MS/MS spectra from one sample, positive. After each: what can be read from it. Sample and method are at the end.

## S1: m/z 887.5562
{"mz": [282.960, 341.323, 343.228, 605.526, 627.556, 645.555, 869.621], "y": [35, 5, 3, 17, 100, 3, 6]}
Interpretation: Best ion formula, uncertain: C47H84O13P+. This scan alone may not settle the call. Elutes at 32.0 min.

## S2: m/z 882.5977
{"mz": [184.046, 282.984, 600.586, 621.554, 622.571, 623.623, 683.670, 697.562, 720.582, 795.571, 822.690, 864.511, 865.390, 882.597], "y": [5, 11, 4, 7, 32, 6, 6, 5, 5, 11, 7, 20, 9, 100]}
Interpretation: Best ion formula, uncertain: C45H89NO13P+. Another ion of the same compound would help confirm this. Elutes at 32.6 min.

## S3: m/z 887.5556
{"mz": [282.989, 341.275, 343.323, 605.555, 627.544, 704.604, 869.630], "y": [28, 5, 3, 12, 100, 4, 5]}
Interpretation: Likely formula C45H85O13P ([M+Na]+, ion C45H85NaO13P+). This scan alone may not settle the call. Elutes at 33.2 min.

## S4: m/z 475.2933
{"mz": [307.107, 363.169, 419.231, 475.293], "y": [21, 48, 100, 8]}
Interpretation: Tentatively bis(2,4-ditert-butylphenyl) hydrogen phosphate, CC(C)(C)c1ccc(OP(=O)(O)Oc2ccc(C(C)(C)C)cc2C(C)(C)C)c(C(C)(C)C)c1 (C28H43O4P, [M+H]+). Class: Organic phosphoric acids and derivatives. This scan alone may not settle the call. Elutes at 34.2 min.
Peak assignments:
307.107 C16H20O4P+
363.169 C20H28O4P+
419.231 C24H36O4P+ (C4H8 lost)
475.293 C28H44O4P+ (precursor)
Ranked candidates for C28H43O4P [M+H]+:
bis(2,4-ditert-butylphenyl) hydrogen phosphate, CC(C)(C)c1ccc(OP(=O)(O)Oc2ccc(C(C)(C)C)cc2C(C)(C)C)c(C(C)(C)C)c1, p=0.54
not listed, p=0.46

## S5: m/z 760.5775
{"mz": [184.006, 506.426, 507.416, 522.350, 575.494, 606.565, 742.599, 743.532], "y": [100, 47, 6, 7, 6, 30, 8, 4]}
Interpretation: Best ion formula, uncertain: C42H83NO8P+. This scan alone may not settle the call. Elutes at 31.9 min.
Peak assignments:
522.350 C26H53NO7P+

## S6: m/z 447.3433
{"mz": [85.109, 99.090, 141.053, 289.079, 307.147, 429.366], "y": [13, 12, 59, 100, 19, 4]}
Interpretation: Best ion formula, uncertain: C28H47O4+. This scan alone may not settle the call. Much of the strong signal is not assigned to this ion. Elutes at 32.3 min.

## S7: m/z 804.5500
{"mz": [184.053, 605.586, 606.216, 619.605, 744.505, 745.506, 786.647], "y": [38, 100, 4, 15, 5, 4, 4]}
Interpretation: Tentatively the lipid PC 38:7 (C46H78NO8P, [M+H]+). This scan alone may not settle the call. Elutes at 34.3 min.
Peak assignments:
605.586 C43H75N+•

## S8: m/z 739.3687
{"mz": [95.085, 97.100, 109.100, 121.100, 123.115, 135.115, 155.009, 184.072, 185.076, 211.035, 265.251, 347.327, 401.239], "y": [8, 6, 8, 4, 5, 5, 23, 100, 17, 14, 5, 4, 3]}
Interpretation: Fragments with one fitting formula: 123.115 C9H15+, 109.100 C8H13+, 97.100 C7H13+, 95.085 C7H11+. No formula scored well. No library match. Elutes at 32.7 min.

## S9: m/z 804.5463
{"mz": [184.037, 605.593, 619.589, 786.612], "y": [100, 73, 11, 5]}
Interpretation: Tentatively the lipid PC 38:7 (C46H78NO8P, [M+H]+). This scan alone may not settle the call. Elutes at 33.2 min.
Peak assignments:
184.037 C4H11NO5P+

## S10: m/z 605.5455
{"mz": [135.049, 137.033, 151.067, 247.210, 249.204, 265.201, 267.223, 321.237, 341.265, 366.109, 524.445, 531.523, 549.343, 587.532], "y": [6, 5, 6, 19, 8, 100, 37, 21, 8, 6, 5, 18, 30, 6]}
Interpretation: The ion is C39H73O4+. This scan alone may not settle the call. Elutes at 34.2 min.

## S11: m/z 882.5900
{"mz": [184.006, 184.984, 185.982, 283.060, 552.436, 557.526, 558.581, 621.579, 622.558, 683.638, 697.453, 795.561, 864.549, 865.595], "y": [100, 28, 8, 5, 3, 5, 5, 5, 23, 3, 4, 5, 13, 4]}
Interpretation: Best ion formula, uncertain: C52H85NO8P+. This scan alone may not settle the call. Elutes at 33.7 min.
Peak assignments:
557.526 C38H69O2+
621.579 C40H77O4+
795.561 C49H80O6P+ (C3H5NO2 lost)

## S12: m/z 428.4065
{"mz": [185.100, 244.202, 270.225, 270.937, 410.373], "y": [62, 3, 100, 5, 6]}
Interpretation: Best ion formula, uncertain: C26H54NO3+. This scan alone may not settle the call. Elutes at 33.8 min.

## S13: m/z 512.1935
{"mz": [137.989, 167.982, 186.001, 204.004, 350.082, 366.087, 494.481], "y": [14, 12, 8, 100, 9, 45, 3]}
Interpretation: Tentatively globo-H, CC(=O)NC1C(O)OC(CO)C(O)C1OC1OC(CO)C(O)C(O)C1OC1OC(C)C(O)C(O)C1O or a related isomer (C20H35NO15, [M+H-H2O]+). Class: Organooxygen compounds. This scan alone may not settle the call. Elutes at 33.6 min.
Ranked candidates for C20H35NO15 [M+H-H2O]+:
globo-H, CC(=O)NC1C(O)OC(CO)C(O)C1OC1OC(CO)C(O)C(O)C1OC1OC(C)C(O)C(O)C1O, p=0.28
Glycan Le-X Trisaccharide, CC(=O)NC1C(O)OC(CO)C(OC2OC(CO)C(O)C(O)C2O)C1OC1OC(C)C(O)C(O)C1O, p=0.07
Glycan Le-A Trisaccharide, CC(=O)NC1C(O)OC(CO)C(OC2OC(C)C(O)C(O)C2O)C1OC1OC(CO)C(O)C(O)C1O, p=0.05
not listed, p=0.60

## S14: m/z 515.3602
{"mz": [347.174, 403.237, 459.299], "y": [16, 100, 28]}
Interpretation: Tentatively Irgafos 38, CCOP(Oc1c(C)cc(C(C)(C)C)cc1C(C)(C)C)Oc1c(C)cc(C(C)(C)C)cc1C(C)(C)C or a related isomer (C32H51O3P, [M+H]+). Class: Benzene and substituted derivatives. Elutes at 32.4 min.
Peak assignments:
347.174 C20H28O3P+
403.237 C24H36O3P+
459.299 C28H44O3P+ (C4H8 lost)
Ranked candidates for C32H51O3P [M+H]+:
Irgafos 38, CCOP(Oc1c(C)cc(C(C)(C)C)cc1C(C)(C)C)Oc1c(C)cc(C(C)(C)C)cc1C(C)(C)C, p=0.21
CCCCOP(Oc1ccc(C(C)(C)C)cc1C(C)(C)C)Oc1ccc(C(C)(C)C)cc1C(C)(C)C (in silico), p=0.07
tert-butyl bis(2,4-ditert-butylphenyl) phosphite, CC(C)(C)OP(Oc1ccc(C(C)(C)C)cc1C(C)(C)C)Oc1ccc(C(C)(C)C)cc1C(C)(C)C, p=0.07
not listed, p=0.65

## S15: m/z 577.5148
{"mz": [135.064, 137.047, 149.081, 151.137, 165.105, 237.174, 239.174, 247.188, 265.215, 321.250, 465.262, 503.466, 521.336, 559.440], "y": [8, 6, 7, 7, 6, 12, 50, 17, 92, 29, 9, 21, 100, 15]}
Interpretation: The ion is C37H69O4+. This scan alone may not settle the call. Elutes at 34.3 min.

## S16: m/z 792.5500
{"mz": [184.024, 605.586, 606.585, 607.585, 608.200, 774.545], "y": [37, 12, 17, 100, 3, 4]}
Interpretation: Best ion formula, uncertain: C45H79NO8P+. This scan alone may not settle the call. Elutes at 33.3 min.

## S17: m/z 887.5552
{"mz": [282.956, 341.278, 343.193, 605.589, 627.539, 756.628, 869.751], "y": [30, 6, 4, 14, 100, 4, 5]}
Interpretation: Best ion formula, uncertain: C47H84O13P+. This scan alone may not settle the call. Elutes at 34.4 min.

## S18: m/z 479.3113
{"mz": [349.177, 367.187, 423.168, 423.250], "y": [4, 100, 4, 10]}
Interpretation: Best ion formula, uncertain: C31H43O4+. Elutes at 34.0 min.
Peak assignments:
349.177 C23H25O3+
367.187 C23H27O4+
423.250 C27H35O4+ (C4H8 lost)

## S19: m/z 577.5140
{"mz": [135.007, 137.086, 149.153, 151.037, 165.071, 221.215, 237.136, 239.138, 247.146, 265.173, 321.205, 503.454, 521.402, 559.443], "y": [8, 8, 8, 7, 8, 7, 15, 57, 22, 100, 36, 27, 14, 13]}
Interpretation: The ion is C37H69O4+. This scan alone may not settle the call. Elutes at 32.0 min.

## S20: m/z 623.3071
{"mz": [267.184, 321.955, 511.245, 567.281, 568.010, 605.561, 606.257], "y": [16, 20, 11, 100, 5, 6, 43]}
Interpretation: Tentatively Tetrandrine, COc1ccc2cc1Oc1ccc(cc1)CC1c3cc(c(OC)cc3CCN1C)Oc1c(OC)c(OC)cc3c1C(C2)N(C)CC3 (C38H42N2O6, [M+H]+). Elutes at 33.4 min.
Peak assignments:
267.184 C18H23N2+
511.245 C33H35O5+
567.281 C35H39N2O5+ (C3H4O lost)
Ranked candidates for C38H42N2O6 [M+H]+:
Tetrandrine, COc1ccc2cc1Oc1ccc(cc1)CC1c3cc(c(OC)cc3CCN1C)Oc1c(OC)c(OC)cc3c1C(C2)N(C)CC3, p=0.52
Cycleanine, COc1cc2c3c(c1OC)Oc1ccc(cc1)CC1c4c(cc(OC)c(OC)c4Oc4ccc(cc4)CC3N(C)CC2)CCN1C, p=0.03
not listed, p=0.45

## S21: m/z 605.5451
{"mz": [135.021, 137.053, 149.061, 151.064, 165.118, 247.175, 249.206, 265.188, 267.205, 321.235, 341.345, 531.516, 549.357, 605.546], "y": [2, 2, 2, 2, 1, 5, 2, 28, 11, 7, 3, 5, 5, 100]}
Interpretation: The ion is C39H73O4+. This scan alone may not settle the call. Elutes at 33.1 min.

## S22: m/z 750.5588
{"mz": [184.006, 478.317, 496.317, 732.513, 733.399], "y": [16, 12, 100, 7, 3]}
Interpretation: Best ion formula, uncertain: C40H81NO9P+. This scan alone may not settle the call. Elutes at 31.9 min.

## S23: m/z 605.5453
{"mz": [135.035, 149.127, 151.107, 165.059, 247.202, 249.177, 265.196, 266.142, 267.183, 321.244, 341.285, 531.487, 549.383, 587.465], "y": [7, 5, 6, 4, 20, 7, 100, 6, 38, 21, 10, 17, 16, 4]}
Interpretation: The ion is C39H73O4+. This scan alone may not settle the call. Elutes at 32.0 min.

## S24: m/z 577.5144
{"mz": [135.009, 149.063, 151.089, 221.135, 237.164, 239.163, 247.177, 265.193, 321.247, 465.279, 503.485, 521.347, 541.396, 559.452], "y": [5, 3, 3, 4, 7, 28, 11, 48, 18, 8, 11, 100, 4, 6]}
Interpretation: Best ion formula, uncertain: C37H69O4+. This scan alone may not settle the call. Elutes at 33.2 min.

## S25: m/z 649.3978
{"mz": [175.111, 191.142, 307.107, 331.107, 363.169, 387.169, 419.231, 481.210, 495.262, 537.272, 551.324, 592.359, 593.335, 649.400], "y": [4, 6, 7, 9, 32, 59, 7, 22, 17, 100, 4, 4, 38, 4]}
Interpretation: Neutral losses: C4H8 to 593.335. Tentative formulas, best first: C40H58O5P+, score 0.10. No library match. Elutes at 33.7 min.

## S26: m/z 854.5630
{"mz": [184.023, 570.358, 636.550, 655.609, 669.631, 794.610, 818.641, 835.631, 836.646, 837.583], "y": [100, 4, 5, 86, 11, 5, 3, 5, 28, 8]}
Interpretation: Best ion formula, uncertain: C50H81NO8P+. This scan alone may not settle the call. Elutes at 31.8 min.

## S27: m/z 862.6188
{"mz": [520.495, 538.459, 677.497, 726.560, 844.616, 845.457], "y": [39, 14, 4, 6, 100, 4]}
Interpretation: Best ion formula, uncertain: C46H88NO13+. Elutes at 33.5 min.

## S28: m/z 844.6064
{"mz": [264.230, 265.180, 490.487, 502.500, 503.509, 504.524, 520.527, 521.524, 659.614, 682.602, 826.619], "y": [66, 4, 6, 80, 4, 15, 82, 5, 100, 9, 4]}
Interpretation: Likely the lipid Hex2Cer 34:1;O2 (C46H87NO13, [M+H-H2O]+). This scan alone may not settle the call. Elutes at 33.5 min.
Peak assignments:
264.230 C17H30NO+
521.524 C35H69O2+
659.614 C40H83O6+

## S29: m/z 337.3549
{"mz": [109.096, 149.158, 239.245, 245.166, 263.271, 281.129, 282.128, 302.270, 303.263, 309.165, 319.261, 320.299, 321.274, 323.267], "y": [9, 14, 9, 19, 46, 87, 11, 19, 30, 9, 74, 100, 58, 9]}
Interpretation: Best ion formula, uncertain: C22H45N2+. Much of the strong signal is not assigned to this ion. Elutes at 34.1 min.

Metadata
Source: Homo sapiens
Mass spectrometer: LTQ Orbitrap Velos
Study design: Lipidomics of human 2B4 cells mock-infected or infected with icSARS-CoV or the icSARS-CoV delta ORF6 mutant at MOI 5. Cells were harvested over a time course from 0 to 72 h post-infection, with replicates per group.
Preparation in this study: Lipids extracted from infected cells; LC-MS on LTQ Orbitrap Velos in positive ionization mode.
Time: 24 h post-infection
Method: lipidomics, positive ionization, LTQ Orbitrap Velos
Dose: MOI 5
Strain: 2B4
Material: cells
Treatment: icSARS-CoV delta ORF6 mutant infection
Data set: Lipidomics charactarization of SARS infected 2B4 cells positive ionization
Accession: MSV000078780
